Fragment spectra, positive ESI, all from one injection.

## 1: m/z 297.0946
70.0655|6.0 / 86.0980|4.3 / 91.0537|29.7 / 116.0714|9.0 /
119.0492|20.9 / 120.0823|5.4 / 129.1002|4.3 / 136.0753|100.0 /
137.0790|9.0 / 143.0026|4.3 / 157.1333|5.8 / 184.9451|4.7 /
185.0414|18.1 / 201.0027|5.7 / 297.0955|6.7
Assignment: Low-mass fragments fit 91.0537 C7H7+, 70.0655 C4H8N+. Commonly read as 91.0537 (benzyl or tropylium), though other structures fit. It comes off at 3.1 min.

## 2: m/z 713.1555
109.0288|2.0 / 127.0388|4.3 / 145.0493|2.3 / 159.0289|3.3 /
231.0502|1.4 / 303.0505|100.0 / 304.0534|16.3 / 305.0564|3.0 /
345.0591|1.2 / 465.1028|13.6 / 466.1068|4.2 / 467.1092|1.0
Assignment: [M+H]+ of C30H32O20; a weak lead is O=C(O)CC(=O)OCC1OC(Oc2c(-c3ccc(OC4OC(CO)C(O)C(O)C4O)c(O)c3)oc3cc(O)cc(O)c3c2=O)C(O)C(O)C1O or something close to it. Likely class: Flavonoids. Confidence 0.53. It comes off at 3.4 min.
Possible structures for C30H32O20 [M+H]+ (probability): O=C(O)CC(=O)OCC1OC(Oc2c(-c3ccc(OC4OC(CO)C(O)C(O)C4O)c(O)c3)oc3cc(O)cc(O)c3c2=O)C(O)C(O)C1O, p=13%; other, p=87%
Peaks: 127.0388 C6H7O3+; 303.0505 C15H11O7+; 465.1028 C21H21O12+

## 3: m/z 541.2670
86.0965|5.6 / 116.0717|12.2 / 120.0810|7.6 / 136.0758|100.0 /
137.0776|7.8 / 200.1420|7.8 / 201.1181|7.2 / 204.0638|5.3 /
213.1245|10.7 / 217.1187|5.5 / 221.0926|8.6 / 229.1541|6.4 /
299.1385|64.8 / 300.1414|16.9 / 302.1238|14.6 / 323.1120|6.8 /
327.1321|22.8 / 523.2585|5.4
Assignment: Low-mass fragments fit 136.0758 C8H10NO+, 120.0810 C8H10N+, 86.0965 C5H12N+. Commonly read as 136.0758 (tyrosine immonium), though other structures fit. It comes off at 3.7 min.

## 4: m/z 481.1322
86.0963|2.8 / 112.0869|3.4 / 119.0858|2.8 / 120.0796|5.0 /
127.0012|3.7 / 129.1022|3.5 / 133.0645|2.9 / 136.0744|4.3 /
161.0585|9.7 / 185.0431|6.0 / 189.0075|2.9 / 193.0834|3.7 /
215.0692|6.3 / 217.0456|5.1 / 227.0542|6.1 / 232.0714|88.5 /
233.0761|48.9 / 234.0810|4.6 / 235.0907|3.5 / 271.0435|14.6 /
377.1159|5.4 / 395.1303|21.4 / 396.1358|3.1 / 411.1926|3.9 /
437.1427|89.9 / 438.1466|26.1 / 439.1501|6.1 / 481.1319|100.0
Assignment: Precursor loses CO2 to 437.1427, C3H2O3 to 395.1303. It comes off at 3.5 min.

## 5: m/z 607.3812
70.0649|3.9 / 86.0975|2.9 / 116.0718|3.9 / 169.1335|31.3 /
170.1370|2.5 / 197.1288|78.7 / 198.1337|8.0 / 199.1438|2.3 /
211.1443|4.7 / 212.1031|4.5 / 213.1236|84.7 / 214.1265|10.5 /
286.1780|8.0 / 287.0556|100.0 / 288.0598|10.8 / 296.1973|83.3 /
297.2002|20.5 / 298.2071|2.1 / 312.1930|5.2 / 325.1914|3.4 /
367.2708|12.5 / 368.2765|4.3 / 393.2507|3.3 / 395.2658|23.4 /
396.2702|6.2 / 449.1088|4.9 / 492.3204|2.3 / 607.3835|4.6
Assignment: [M+H]+ of C30H50N6O7; a weak lead is CC(C)C(NC(=O)C1CCCN1)C(=O)NC(C(=O)NC(C(=O)N1CCCC1C(=O)N1CCCC1C(=O)O)C(C)C)C(C)C or something close to it. Likely class: Polypeptides. Confidence 0.61. It comes off at 3.7 min.
Possible structures for C30H50N6O7 [M+H]+ (probability): CC(C)C(NC(=O)C1CCCN1)C(=O)NC(C(=O)NC(C(=O)N1CCCC1C(=O)N1CCCC1C(=O)O)C(C)C)C(C)C, p=61%; CC(C)C(N)C(=O)N1CCCC1C(=O)NC(C(=O)NC(C(=O)N1CCCC1C(=O)N1CCCC1C(=O)O)C(C)C)C(C)C (in silico), p=4%; other, p=35%
Peaks: 169.1335 C9H17N2O+; 197.1288 C10H17N2O2+; 211.1443 C11H19N2O2+; 212.1031 C9H14N3O3+; 213.1236 C10H17N2O3+; 296.1973 C15H26N3O3+; 367.2708 C19H35N4O3+; 395.2658 C20H35N4O4+; 607.3835 precursor

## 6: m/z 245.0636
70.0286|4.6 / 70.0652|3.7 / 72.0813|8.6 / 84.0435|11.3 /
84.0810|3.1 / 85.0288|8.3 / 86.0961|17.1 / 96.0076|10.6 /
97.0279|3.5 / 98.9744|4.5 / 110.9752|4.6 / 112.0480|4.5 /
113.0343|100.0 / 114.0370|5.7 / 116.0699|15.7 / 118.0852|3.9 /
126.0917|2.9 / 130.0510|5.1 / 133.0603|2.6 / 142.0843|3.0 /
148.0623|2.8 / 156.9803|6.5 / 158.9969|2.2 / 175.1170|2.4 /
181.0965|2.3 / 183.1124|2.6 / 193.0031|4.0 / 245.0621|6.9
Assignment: Low-mass fragments fit 113.0343 C4H5N2O2+, 96.0076 C4H2NO2+, 85.0288 C4H5O2+. It comes off at 0.3 min.

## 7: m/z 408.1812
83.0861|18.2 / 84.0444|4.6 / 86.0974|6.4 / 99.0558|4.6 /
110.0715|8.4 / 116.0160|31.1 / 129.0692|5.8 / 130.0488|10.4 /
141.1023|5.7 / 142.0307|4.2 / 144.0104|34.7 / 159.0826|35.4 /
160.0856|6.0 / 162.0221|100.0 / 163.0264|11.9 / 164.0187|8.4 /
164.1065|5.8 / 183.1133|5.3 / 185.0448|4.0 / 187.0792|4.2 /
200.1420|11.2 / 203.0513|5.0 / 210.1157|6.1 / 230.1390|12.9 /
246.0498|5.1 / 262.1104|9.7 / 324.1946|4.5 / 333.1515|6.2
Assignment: Ion C16H30N3O7S+, likely [M+H]+ of C16H29N3O7S; structure open. Likely class: Carboxylic acids and derivatives. Confidence 0.73. It comes off at 3.2 min.
Peaks: 83.0861 C6H11+; 84.0444 C4H6NO+; 86.0974 C5H12N+; 99.0558 C4H7N2O+; 110.0715 C5H8N3+; 116.0160 C4H6NOS+; 129.0692 C10H9+; 141.1023 C7H13N2O+; 144.0104 C5H6NO2S+; 162.0221 C5H8NO3S+; 164.0187 C4H6NO6+; 164.1065 C10H14NO+; 183.1133 C9H15N2O2+; 185.0448 C8H9O5+; 187.0792 C9H15O2S+; 210.1157 C8H20NO3S+; 230.1390 C11H20NO4+; 262.1104 C11H20NO4S+; 324.1946 C13H30N3O4S+

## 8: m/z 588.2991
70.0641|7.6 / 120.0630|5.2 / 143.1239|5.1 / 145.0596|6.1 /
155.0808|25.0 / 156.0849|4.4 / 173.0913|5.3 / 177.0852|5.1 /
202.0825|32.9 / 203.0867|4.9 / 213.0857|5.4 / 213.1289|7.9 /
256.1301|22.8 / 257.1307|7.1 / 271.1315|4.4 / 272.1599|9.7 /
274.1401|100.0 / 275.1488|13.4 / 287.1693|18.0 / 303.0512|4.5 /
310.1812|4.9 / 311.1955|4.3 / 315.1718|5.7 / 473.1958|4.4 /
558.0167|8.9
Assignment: Tentative composition C24H42N7O10+. Confidence 0.61. It comes off at 3.3 min.
Possible structures for C24H41N7O10 [M+H]+ (probability): CC(C)CC(NC(=O)C(CO)NC(=O)C(N)CC(N)=O)C(=O)N1CCCC1C(=O)NC(CO)C(=O)NC(C)C(=O)O (in silico), p=12%; other, p=88%
Peaks: 155.0808 C7H11N2O2+; 173.0913 C7H13N2O3+; 202.0825 C7H12N3O4+; 272.1599 C12H22N3O4+; 275.1488 C13H23O6+; 287.1693 C10H21N7O3+•; 310.1812 C20H24NO2+; 311.1955 C16H27N2O4+

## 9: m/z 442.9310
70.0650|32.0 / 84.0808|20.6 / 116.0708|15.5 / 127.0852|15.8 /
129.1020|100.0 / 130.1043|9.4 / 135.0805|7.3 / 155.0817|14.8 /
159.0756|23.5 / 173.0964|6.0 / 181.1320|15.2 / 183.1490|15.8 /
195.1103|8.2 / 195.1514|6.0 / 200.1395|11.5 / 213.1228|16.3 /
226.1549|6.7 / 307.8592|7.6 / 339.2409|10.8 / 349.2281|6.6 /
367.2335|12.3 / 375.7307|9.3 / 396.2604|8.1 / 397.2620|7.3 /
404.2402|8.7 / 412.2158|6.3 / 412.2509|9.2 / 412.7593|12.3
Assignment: Low-mass fragments fit 155.0817 C7H11N2O2+, 135.0805 C9H11O+, 129.1020 C6H13N2O+, 116.0708 C5H10NO2+, 84.0808 C5H10N+, 70.0650 C4H8N+. Commonly read as 84.0808 (lysine or pipecolate immonium), 70.0650 (proline immonium), though other structures fit. It comes off at 3.8 min.

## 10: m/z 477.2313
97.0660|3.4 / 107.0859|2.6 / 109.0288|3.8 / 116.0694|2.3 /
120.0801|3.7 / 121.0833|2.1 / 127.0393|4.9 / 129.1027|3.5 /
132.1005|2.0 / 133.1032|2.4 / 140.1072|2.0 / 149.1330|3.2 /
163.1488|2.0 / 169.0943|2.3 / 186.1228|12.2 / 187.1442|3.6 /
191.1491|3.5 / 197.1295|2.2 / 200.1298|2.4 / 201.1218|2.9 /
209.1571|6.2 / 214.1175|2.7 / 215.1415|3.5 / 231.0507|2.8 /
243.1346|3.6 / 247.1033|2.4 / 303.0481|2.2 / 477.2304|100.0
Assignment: Low-mass fragments fit 149.1330 C11H17+, 140.1072 C8H14NO+, 129.1027 C6H13N2O+, 127.0393 C6H7O3+, 120.0801 C8H10N+, 109.0288 C6H5O2+, 107.0859 C8H11+. Commonly read as 120.0801 (phenylalanine immonium), though other structures fit. It comes off at 3.9 min.

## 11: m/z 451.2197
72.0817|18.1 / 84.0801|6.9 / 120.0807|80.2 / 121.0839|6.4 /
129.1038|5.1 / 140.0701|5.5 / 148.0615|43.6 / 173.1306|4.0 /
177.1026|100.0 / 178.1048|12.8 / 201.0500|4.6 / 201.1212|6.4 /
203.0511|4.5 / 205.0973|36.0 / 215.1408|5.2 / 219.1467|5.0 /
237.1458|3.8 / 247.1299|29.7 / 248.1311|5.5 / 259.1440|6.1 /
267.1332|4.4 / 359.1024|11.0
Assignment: Low-mass fragments fit 148.0615 C6H6N5+, 120.0807 C8H10N+, 84.0801 C5H10N+. Commonly read as 120.0807 (phenylalanine immonium), though other structures fit. It comes off at 3.3 min.

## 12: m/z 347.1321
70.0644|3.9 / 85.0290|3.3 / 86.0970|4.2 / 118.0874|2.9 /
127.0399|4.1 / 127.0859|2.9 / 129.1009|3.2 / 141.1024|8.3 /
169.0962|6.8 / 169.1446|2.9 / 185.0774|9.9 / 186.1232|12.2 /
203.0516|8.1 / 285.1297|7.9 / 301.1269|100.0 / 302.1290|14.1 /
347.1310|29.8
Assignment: Ion C13H24NaO9+, likely [M+Na]+ of C13H24O9; structure open. This scan alone may not settle the call. Confidence 0.90. It comes off at 3.0 min.
Peaks: 127.0399 C6H7O3+; 185.0774 C7H14NaO4+; 203.0516 C6H12NaO6+; 285.1297 C12H22NaO6+; 301.1269 C12H22NaO7+; 347.1310 precursor

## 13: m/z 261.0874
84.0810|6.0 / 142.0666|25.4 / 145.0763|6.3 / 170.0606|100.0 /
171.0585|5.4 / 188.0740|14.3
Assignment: Tentatively O=C(O)C1Cc2c([nH]c3ccccc23)C(C(=O)O)N1 (C13H12N2O4, [M+H]+). Confidence 0.59. It comes off at 2.5 min.
Possible structures for C13H12N2O4 [M+H]+ (probability): O=C(O)C1Cc2c([nH]c3ccccc23)C(C(=O)O)N1, p=59%; other, p=41%
Peaks: 145.0763 C9H9N2+; 170.0606 C11H8NO+

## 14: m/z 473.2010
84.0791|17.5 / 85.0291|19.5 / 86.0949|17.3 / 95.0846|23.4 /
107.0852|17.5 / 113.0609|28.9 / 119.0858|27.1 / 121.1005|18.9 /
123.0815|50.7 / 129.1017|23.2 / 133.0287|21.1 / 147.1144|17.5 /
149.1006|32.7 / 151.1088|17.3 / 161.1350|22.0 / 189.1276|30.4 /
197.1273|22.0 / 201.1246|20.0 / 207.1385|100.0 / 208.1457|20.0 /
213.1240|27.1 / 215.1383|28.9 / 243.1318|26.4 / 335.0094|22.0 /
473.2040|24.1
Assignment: Low-mass fragments fit 121.1005 C9H13+, 119.0858 C9H11+, 107.0852 C8H11+. It comes off at 3.9 min.

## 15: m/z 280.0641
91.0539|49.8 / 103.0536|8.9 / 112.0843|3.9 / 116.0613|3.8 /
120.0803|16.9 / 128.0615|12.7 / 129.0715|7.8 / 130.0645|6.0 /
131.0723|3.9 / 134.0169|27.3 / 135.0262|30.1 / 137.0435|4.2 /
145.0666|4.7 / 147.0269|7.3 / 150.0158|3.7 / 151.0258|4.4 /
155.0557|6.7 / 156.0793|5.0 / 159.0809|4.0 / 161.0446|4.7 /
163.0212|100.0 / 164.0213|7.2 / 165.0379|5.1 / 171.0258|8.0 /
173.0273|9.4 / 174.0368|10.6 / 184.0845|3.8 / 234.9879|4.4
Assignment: Ion C13H14NO4S+, likely [M+H]+ of C13H13NO4S; structure open. Confidence 0.78. It comes off at 3.5 min.
Peaks: 91.0539 C7H7+; 103.0536 C8H7+; 120.0803 C8H10N+; 128.0615 C10H8+•; 130.0645 C9H8N+; 135.0262 C8H7S+; 147.0269 C9H7S+; 163.0212 C9H7OS+; 171.0258 C11H7S+; 173.0273 C7H9O3S+; 174.0368 C10H8NS+

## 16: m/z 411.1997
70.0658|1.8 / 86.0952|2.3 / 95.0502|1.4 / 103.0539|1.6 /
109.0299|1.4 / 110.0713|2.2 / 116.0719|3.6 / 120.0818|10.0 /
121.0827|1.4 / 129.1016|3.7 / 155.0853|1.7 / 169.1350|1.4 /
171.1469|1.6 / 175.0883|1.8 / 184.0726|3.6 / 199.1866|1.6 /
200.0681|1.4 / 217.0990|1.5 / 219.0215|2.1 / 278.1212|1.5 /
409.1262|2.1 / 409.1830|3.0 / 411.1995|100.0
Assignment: Low-mass fragments fit 155.0853 C12H11+, 110.0713 C5H8N3+, 103.0539 C8H7+. Commonly read as 110.0713 (histidine immonium), though other structures fit. It comes off at 3.6 min.

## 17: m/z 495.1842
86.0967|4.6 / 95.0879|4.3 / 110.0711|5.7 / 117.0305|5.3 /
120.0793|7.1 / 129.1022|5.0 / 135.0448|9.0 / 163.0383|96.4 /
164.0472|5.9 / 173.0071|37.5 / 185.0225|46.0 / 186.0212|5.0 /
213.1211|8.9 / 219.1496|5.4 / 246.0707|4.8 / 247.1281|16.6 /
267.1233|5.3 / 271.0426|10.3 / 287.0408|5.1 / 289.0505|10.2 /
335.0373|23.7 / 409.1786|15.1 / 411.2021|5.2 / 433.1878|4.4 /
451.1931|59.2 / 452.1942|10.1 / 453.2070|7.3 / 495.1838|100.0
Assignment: Tentative composition C22H32NaO11+. Confidence 0.70. It comes off at 3.9 min.
Peaks: 117.0305 C6H6NaO+; 135.0448 C8H7O2+; 163.0383 C9H7O3+; 173.0071 C6H5O6+; 267.1233 C14H19O5+; 271.0426 C9H12NaO8+; 287.0408 C11H11O9+; 335.0373 C13H12NaO9+; 411.2021 C21H31O8+; 451.1931 C21H32NaO9+; 495.1838 precursor

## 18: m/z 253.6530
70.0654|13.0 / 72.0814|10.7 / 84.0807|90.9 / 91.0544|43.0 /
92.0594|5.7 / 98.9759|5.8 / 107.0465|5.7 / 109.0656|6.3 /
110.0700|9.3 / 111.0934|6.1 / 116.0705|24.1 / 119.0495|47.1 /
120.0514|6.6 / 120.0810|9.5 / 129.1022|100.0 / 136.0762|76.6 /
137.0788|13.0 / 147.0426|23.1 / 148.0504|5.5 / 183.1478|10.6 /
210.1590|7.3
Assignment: No confident match or formula. It comes off at 3.3 min.

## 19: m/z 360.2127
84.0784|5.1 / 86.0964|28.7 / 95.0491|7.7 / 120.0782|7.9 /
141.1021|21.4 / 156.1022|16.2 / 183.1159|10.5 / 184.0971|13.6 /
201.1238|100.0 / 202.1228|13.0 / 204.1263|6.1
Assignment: [M+H]+ of C16H29N3O6; a weak lead is Asp-Leu-Ile, CCC(C)C(NC(=O)C(CC(C)C)NC(=O)C(N)CC(=O)O)C(=O)O or something close to it. Confidence 0.51. It comes off at 3.8 min.
Possible structures for C16H29N3O6 [M+H]+ (probability): Asp-Ile-Ile, CCC(C)C(NC(=O)C(NC(=O)C(N)CC(=O)O)C(C)CC)C(=O)O, p=11%; Asp-Leu-Ile, CCC(C)C(NC(=O)C(CC(C)C)NC(=O)C(N)CC(=O)O)C(=O)O, p=8%; Asp-Leu-Leu, CC(C)CC(NC(=O)C(CC(C)C)NC(=O)C(N)CC(=O)O)C(=O)O, p=7%; Asp-Ile-Leu, CCC(C)C(NC(=O)C(N)CC(=O)O)C(=O)NC(CC(C)C)C(=O)O, p=7%; other, p=67%
Peaks: 86.0964 C5H12N+; 95.0491 C6H7O+; 141.1021 C7H13N2O+; 156.1022 C8H14NO2+; 183.1159 C14H15+; 184.0971 C9H14NO3+; 201.1238 C9H17N2O3+; 202.1228 C13H16NO+

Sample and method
Source given for the study: food metagenome
Mass spectrometer: maXis
Preparation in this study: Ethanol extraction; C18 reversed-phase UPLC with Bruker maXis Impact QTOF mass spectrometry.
Material: food
Method: C18 RP-UPLC, Bruker maXis Impact QTOF
Extract: ethanol
Dataset: ONR - Human Diet - QTOF
Keywords: food
